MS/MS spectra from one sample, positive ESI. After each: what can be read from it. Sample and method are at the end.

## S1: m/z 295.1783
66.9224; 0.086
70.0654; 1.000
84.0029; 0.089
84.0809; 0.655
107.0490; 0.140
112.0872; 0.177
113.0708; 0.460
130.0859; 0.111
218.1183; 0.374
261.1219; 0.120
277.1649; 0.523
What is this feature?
Low-mass fragments fit 130.0859 C6H12NO2+, 113.0708 C5H9N2O+, 107.0490 C7H7O+, 84.0809 C5H10N+, 70.0654 C4H8N+. Retention 42 s.

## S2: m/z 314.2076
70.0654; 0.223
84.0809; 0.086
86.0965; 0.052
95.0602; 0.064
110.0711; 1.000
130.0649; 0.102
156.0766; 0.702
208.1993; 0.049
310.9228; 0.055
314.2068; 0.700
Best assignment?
Ion C15H28N3O4+, likely [M+H]+ of C15H27N3O4; structure open. This scan alone may not settle the call. (p = 0.73). Retention 44 s.
Annotated peaks: m/z 70.0654 C4H8N+; m/z 84.0809 C5H10N+; m/z 86.0965 C5H12N+; m/z 95.0602 C5H7N2+; m/z 110.0711 C5H8N3+; m/z 130.0649 C9H8N+; m/z 156.0766 C6H10N3O2+; m/z 314.2068 precursor

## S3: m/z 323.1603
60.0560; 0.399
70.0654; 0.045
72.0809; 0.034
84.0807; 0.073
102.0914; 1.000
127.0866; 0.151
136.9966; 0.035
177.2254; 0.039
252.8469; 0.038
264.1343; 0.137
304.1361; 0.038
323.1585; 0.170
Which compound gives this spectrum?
Low-mass fragments fit 127.0866 C6H11N2O+, 102.0914 C5H12NO+, 84.0807 C5H10N+. Retention 41 s.

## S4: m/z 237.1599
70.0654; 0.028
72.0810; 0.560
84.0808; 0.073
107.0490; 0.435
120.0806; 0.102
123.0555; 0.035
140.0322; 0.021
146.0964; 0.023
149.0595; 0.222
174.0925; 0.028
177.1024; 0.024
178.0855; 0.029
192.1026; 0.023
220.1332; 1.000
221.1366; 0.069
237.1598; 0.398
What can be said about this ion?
[M+H]+ of C13H20N2O2; best candidate, uncertain: N-(4-aminobutyl)-3-(4-hydroxyphenyl)propanimidic acid, NCCCCNC(=O)CCc1ccc(O)cc1. (p = 0.63). Retention 37 s.
Annotated peaks: m/z 72.0810 C4H10N+; m/z 84.0808 C5H10N+; m/z 107.0490 C7H7O+; m/z 120.0806 C8H10N+; m/z 149.0595 C9H9O2+; m/z 220.1332 C13H18NO2+; m/z 237.1598 precursor
Candidates for C13H20N2O2 [M+H]+, with the chance of each: 0.63 N-(4-aminobutyl)-3-(4-hydroxyphenyl)propanimidic acid, NCCCCNC(=O)CCc1ccc(O)cc1; 0.04 N-(4-aminobutyl)-3-(2-hydroxyphenyl)propanamide, NCCCCNC(=O)CCc1ccccc1O; 0.33 not listed

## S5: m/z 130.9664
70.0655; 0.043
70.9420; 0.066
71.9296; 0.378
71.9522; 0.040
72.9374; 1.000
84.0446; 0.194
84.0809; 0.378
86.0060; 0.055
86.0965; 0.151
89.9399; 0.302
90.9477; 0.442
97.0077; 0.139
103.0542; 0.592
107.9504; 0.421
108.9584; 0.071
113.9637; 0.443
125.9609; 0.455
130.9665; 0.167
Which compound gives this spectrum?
Reads as inorganic or metal-containing ion. (p = 0.80). Retention 34 s.

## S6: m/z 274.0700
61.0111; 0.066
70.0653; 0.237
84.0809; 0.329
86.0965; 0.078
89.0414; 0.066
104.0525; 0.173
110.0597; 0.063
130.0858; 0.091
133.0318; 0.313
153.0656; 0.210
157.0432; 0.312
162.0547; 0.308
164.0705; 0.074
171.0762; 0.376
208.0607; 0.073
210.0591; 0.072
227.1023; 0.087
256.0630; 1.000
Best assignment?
Low-mass fragments fit 171.0762 C7H11N2O3+, 153.0656 C7H9N2O2+, 110.0597 C6H8NO+, 86.0965 C5H12N+, 84.0809 C5H10N+, 70.0653 C4H8N+. Retention 35 s.

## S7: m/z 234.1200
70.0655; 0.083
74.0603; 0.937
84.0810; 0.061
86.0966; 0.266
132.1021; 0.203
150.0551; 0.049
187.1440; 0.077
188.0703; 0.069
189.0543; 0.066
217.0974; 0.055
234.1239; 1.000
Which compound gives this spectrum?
Low-mass fragments fit 132.1021 C6H14NO2+, 86.0966 C5H12N+, 84.0810 C5H10N+, 74.0603 C3H8NO+, 70.0655 C4H8N+. Retention 39 s.

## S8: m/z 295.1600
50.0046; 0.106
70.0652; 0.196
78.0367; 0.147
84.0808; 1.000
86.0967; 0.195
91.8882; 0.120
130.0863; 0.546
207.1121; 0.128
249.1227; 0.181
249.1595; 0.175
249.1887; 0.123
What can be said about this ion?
Low-mass fragments fit 130.0863 C6H12NO2+, 86.0967 C5H12N+, 84.0808 C5H10N+, 70.0652 C4H8N+. Retention 38 s.

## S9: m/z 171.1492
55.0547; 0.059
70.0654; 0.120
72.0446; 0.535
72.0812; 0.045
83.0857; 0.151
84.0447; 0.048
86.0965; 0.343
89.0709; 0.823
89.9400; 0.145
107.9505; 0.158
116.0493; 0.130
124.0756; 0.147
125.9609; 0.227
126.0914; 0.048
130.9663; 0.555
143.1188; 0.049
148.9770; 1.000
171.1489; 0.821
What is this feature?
Best ion formula, uncertain: C9H19N2O+. Retention 37 s.

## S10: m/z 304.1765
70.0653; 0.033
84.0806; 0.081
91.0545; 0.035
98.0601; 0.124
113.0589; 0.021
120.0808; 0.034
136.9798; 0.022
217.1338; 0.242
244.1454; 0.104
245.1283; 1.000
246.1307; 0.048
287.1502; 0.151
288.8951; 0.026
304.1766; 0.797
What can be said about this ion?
[M+H]+ of C15H21N5O2; probably N=C(N)NCCCC1NC(=O)C(Cc2ccccc2)NC1=O or a near isomer. Class: Carboxylic acids and derivatives. (p = 0.74). Retention 45 s.
Annotated peaks: m/z 84.0806 C5H10N+; m/z 98.0601 C5H8NO+; m/z 217.1338 C13H17N2O+; m/z 245.1283 C14H17N2O2+; m/z 287.1502 C15H19N4O2+; m/z 304.1766 precursor
Candidates for C15H21N5O2 [M+H]+, with the chance of each: 0.74 N=C(N)NCCCC1NC(=O)C(Cc2ccccc2)NC1=O; 0.26 not listed

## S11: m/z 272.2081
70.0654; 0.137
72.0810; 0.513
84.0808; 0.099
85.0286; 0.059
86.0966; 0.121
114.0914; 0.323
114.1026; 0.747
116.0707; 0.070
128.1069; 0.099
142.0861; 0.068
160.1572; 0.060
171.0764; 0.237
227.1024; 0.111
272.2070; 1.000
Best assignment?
Ion C12H26N5O2+, likely [M+H]+ of C12H25N5O2; structure open. (p = 0.85). Retention 38 s.
Annotated peaks: m/z 70.0654 C4H8N+; m/z 72.0810 C4H10N+; m/z 84.0808 C5H10N+; m/z 85.0286 C4H5O2+; m/z 86.0966 C5H12N+; m/z 114.0914 C6H12NO+; m/z 114.1026 C5H12N3+; m/z 116.0707 C5H10NO2+; m/z 128.1069 C7H14NO+; m/z 142.0861 C7H12NO2+; m/z 272.2070 precursor
Candidates for C12H25N5O2 [M+H]+, with the chance of each: 0.17 CC(=O)NC(C(=O)NCCCCNC(=N)N)C(C)C (in silico); 0.03 CCC(C)C(NC=O)C(=O)NCCCCNC(=N)N (in silico); 0.80 not listed

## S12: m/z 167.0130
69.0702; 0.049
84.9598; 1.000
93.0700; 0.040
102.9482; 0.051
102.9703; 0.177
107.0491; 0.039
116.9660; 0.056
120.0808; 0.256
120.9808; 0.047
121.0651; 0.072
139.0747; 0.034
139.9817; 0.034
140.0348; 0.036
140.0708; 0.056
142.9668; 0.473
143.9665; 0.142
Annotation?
Reads as calcium adduct ion (CaC5H7N2O2+). (p = 0.86). Retention 49 s.

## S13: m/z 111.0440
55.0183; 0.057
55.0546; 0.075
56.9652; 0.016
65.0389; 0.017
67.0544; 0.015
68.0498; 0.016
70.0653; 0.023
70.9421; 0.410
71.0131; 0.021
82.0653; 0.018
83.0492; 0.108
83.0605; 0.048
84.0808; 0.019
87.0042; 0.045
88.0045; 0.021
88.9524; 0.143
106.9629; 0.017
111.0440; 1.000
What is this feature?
Ion C6H7O2+, likely [M+H]+ of C6H6O2; structure open. Retention 38 s.

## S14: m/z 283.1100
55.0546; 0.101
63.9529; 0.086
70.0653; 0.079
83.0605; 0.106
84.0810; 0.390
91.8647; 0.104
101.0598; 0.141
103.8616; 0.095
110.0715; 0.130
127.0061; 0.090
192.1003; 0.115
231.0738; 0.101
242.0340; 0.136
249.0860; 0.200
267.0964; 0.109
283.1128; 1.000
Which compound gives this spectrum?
Low-mass fragments fit 101.0598 C5H9O2+, 84.0810 C5H10N+, 83.0605 C4H7N2+, 70.0653 C4H8N+, 55.0546 C4H7+. Retention 40 s.

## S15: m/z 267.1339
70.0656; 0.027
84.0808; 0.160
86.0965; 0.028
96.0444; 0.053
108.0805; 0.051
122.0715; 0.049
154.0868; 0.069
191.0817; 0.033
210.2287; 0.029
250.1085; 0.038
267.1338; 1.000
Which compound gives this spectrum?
Ion C13H19N2O4+, likely [M+H]+ of C13H18N2O4; structure open. This scan alone may not settle the call. (p = 0.89). Retention 37 s.
Annotated peaks: m/z 70.0656 C4H8N+; m/z 84.0808 C5H10N+; m/z 86.0965 C5H12N+; m/z 96.0444 C5H6NO+; m/z 108.0805 C7H10N+; m/z 154.0868 C8H12NO2+; m/z 191.0817 C10H11N2O2+; m/z 267.1338 precursor
Candidates for C13H18N2O4 [M+H]+, with the chance of each: 0.36 gamma-glutamyltyramine, NC(CCC(=O)NCCc1ccc(O)cc1)C(=O)O; 0.28 NC(=O)CCC(NCCc1ccc(O)cc1)C(=O)O; 0.03 2-(4-aminobutanoylamino)-3-(4-hydroxyphenyl)propanoic acid, NCCCC(=O)NC(Cc1ccc(O)cc1)C(=O)O; 0.33 not listed

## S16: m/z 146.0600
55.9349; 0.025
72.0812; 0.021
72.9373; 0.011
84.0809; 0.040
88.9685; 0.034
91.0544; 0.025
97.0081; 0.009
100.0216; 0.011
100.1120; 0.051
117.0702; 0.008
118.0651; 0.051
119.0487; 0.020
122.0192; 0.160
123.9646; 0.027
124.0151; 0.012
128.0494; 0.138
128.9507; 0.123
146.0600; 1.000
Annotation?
Composition C9H8NO+; not identified further. Retention 40 s.

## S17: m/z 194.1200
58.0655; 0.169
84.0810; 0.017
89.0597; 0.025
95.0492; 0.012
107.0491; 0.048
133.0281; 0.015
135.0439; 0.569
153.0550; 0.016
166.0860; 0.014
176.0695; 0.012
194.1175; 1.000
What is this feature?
Ion C11H16NO2+, likely [M+H]+ of C11H15NO2; structure open. (p = 0.82). Retention 36 s.
Annotated peaks: m/z 58.0655 C3H8N+; m/z 107.0491 C7H7O+; m/z 135.0439 C8H7O2+; m/z 194.1175 precursor
Candidates for C11H15NO2 [M+H]+, with the chance of each: 0.20 Butyl 4-aminobenzoate, CCCCOC(=O)c1ccc(N)cc1; 0.04 pentyl pyridine-4-carboxylate, CCCCCOC(=O)c1ccncc1; 0.76 not listed

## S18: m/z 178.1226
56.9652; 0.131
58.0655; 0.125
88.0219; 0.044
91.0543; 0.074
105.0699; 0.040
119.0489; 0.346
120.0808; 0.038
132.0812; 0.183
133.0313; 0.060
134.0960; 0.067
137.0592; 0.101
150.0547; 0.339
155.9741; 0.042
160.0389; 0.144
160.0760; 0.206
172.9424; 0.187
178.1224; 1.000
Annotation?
Composition C11H16NO+; not identified further. This scan alone may not settle the call. Retention 35 s.

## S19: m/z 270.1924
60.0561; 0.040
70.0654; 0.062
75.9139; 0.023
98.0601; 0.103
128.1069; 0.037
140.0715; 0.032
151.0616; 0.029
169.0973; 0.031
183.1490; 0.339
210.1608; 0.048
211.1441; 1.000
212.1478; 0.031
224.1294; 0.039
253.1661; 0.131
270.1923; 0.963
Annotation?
Tentatively cyclo(L-Leu-Arg), CC(C)CC1NC(=O)C(CCCNC(=N)N)NC1=O or a related isomer (C12H23N5O2, [M+H]+). Class: Carboxylic acids and derivatives. (p = 0.51). Retention 41 s.
Annotated peaks: m/z 70.0654 C4H8N+; m/z 98.0601 C5H8NO+; m/z 183.1490 C10H19N2O+; m/z 210.1608 C11H20N3O+; m/z 211.1441 C11H19N2O2+; m/z 253.1661 C12H21N4O2+; m/z 270.1923 precursor
Candidates for C12H23N5O2 [M+H]+, with the chance of each: 0.36 cyclo(L-Leu-Arg), CC(C)CC1NC(=O)C(CCCNC(=N)N)NC1=O; 0.08 CCC(C)C1NC(=O)C(CCCNC(=N)N)NC1=O (in silico); 0.56 not listed

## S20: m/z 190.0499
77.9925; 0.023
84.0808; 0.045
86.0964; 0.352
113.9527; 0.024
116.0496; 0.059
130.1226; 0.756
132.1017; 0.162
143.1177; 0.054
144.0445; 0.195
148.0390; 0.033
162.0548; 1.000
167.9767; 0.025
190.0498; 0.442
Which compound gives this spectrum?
[M+H]+ of C10H7NO3; best candidate, uncertain: Kynurenic acid, O=C(O)c1cc(=O)c2ccccc2[nH]1. Retention 40 s.

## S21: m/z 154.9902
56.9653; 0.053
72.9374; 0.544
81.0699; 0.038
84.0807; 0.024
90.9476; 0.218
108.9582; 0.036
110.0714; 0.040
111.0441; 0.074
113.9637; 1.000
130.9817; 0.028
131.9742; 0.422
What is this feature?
Reads as inorganic or metal-containing ion. (p = 0.80). Retention 39 s.

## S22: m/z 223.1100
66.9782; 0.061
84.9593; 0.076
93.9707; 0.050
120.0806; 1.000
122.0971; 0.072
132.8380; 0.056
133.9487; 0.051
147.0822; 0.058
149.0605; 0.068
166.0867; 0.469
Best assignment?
Low-mass fragments fit 166.0867 C9H12NO2+. Retention 51 s.

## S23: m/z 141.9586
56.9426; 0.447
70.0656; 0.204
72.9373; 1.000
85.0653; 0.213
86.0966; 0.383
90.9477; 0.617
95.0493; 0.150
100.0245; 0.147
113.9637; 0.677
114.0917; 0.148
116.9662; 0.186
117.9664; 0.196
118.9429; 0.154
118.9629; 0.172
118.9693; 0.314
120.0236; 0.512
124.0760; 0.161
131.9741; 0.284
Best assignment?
Reads as inorganic or metal-containing ion. (p = 0.80). Retention 33 s.

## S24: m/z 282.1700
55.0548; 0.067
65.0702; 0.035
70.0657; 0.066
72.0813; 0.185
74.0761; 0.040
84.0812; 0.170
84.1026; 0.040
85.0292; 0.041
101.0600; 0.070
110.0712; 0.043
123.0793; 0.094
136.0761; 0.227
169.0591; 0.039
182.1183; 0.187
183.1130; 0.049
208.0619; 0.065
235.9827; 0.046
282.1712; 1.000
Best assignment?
Best ion formula, uncertain: C15H24NO4+. This spectrum alone may not be enough to confirm it. (p = 0.60). Retention 36 s.
Annotated peaks: m/z 55.0548 C4H7+; m/z 85.0292 C4H5O2+; m/z 101.0600 C5H9O2+; m/z 182.1183 C10H16NO2+; m/z 282.1712 precursor

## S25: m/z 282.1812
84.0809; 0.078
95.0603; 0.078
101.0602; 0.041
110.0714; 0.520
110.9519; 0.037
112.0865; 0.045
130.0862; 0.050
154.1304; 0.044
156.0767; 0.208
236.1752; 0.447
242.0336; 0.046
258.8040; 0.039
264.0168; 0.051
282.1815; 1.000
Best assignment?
[M+H]+ of C14H23N3O3; probably 3-(1H-imidazol-5-yl)-2-(octanoylamino)propanoic acid, CCCCCCCC(=O)NC(Cc1cnc[nH]1)C(=O)O or a near isomer. (p = 0.80). Retention 42 s.
Annotated peaks: m/z 84.0809 C5H10N+; m/z 95.0603 C5H7N2+; m/z 101.0602 C5H9O2+; m/z 110.0714 C5H8N3+; m/z 112.0865 C5H10N3+; m/z 130.0862 C6H12NO2+; m/z 156.0767 C6H10N3O2+; m/z 236.1752 C13H22N3O+; m/z 282.1815 precursor
Candidates for C14H23N3O3 [M+H]+, with the chance of each: 0.21 3-(1H-imidazol-5-yl)-2-(octanoylamino)propanoic acid, CCCCCCCC(=O)NC(Cc1cnc[nH]1)C(=O)O; 0.79 not listed

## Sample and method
Organism or sample type: Mus musculus
Mass spectrometer: Q Exactive
Study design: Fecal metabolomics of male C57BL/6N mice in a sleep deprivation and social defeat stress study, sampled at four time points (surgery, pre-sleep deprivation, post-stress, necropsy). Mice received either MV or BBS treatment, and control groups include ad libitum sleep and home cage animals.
This injection: strain: C57BL/6N; sleep: ad libitum; time: post stress; method: C18 reverse phase, positive mode, Q Exactive; material: stool; treatment: MV; latitude and longitude as deposited: 42.06 N, 87.67 W; extract: methanol-water (1:1)
Dataset: ONR Primary - Stool
